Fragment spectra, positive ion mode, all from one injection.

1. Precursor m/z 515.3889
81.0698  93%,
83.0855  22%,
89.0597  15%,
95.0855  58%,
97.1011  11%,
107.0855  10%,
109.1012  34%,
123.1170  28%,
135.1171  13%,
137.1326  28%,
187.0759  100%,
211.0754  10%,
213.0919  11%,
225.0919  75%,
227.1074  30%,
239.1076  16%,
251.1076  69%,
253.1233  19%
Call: Formula candidates: C36H51O2+ (100% of fragment height). Under C36H51O2+: fragments: 253.1233 C17H17O2+, 251.1076 C17H15O2+, 239.1076 C16H15O2+, 227.1074 C15H15O2+, 225.0919 C15H13O2+, 213.0919 C14H13O2+, 211.0754 C14H11O2+, 187.0759 C12H11O2+, 137.1326 C10H17+, 135.1171 C10H15+, 123.1170 C9H15+, 109.1012 C8H13+, 107.0855 C8H11+, 97.1011 C7H13+, 95.0855 C7H11+, 83.0855 C6H11+, 81.0698 C6H9+. Eluted at 840 s.

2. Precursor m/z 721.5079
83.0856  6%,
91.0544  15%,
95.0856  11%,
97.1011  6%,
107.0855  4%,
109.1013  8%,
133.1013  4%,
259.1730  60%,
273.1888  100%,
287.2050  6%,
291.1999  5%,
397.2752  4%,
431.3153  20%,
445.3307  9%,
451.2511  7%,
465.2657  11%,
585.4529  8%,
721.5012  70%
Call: Fragments with one fitting formula: 109.1013 C8H13+, 97.1011 C7H13+, 95.0856 C7H11+, 91.0544 C7H7+, 83.0856 C6H11+. Formula candidates: C42H73O7S+ (97% of fragment height). Eluted at 817 s.

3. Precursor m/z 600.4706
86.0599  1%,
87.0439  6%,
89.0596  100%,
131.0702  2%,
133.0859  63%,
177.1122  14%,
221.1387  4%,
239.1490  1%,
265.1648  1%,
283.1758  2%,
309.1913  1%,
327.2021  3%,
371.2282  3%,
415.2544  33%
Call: [M+NH4]+ of C30H62O10; probably Polidocanol, CCCCCCCCCCCCOCCOCCOCCOCCOCCOCCOCCOCCOCCO or a near isomer. Likely class: Organooxygen compounds. Eluted at 821 s.
Peak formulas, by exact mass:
- 415.2544: C18H39O10+
- 177.1122: C8H17O4+
- 133.0859: C6H13O3+
- 89.0596: C4H9O2+
- 87.0439: C4H7O2+
Candidates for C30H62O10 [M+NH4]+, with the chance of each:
- Polidocanol, CCCCCCCCCCCCOCCOCCOCCOCCOCCOCCOCCOCCOCCO 86%
- other 14%

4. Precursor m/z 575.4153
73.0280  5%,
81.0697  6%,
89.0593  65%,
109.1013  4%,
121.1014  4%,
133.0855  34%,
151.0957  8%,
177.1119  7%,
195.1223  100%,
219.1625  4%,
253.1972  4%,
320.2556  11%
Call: Fragments with one fitting formula: 89.0593 C4H9O2+, 81.0697 C6H9+. Eluted at 838 s.

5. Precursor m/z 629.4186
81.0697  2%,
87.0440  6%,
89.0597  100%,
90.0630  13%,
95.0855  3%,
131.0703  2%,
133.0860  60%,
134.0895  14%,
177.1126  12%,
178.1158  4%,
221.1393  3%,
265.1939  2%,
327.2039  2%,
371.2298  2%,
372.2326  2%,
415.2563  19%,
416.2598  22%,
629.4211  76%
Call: Fragments with one fitting formula: 133.0860 C6H13O3+, 89.0597 C4H9O2+, 87.0440 C4H7O2+. Eluted at 834 s.

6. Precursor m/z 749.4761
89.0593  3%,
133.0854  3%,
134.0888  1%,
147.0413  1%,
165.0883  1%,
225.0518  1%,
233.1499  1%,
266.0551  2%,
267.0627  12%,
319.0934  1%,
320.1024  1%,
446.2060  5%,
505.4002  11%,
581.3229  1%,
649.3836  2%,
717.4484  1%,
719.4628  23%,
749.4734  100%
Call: Losses from the precursor: CH2O to 719.4628. Fragments with one fitting formula: 89.0593 C4H9O2+. Eluted at 821 s.

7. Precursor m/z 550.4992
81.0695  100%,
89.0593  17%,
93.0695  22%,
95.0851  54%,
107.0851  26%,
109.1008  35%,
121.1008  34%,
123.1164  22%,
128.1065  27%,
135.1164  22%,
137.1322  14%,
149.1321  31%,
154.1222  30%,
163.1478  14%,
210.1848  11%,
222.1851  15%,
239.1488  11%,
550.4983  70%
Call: Formula candidates: C38H64NO+ (92% of fragment height). Top candidate: [M+H]+ of C38H63NO. Under C38H64NO+: assigned ions: 222.1851 C14H24NO+, 210.1848 C13H24NO+, 163.1478 C12H19+, 154.1222 C9H16NO+, 149.1321 C11H17+, 137.1322 C10H17+, 135.1164 C10H15+, 128.1065 C7H14NO+, 123.1164 C9H15+, 121.1008 C9H13+, 109.1008 C8H13+, 107.0851 C8H11+, 95.0851 C7H11+, 93.0695 C7H9+, 81.0695 C6H9+. Eluted at 836 s.

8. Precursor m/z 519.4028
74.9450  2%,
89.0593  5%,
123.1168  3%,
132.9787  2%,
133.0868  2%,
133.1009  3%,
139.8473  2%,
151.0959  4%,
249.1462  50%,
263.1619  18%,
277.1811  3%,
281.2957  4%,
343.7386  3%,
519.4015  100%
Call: Fragments with one fitting formula: 133.1009 C10H13+, 123.1168 C9H15+, 89.0593 C4H9O2+. Formula candidates: C30H56NaO5+ (68% of fragment height). Eluted at 812 s.

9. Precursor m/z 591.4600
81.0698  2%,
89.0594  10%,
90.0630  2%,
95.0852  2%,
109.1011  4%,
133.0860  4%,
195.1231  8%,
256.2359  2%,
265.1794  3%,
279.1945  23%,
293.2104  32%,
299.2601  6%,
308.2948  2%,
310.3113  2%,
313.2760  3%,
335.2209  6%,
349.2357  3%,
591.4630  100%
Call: Fragments with one fitting formula: 133.0860 C6H13O3+, 109.1011 C8H13+, 95.0852 C7H11+, 89.0594 C4H9O2+, 81.0698 C6H9+. Formula candidates: C31H63N2O8+ (81% of fragment height). Eluted at 831 s.

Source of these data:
Species: Streptomyces coelicolor
Instrument: Orbitrap ID-X
Sample: method: Orbitrap ID-X LC-MS/MS; extract: butanol
Data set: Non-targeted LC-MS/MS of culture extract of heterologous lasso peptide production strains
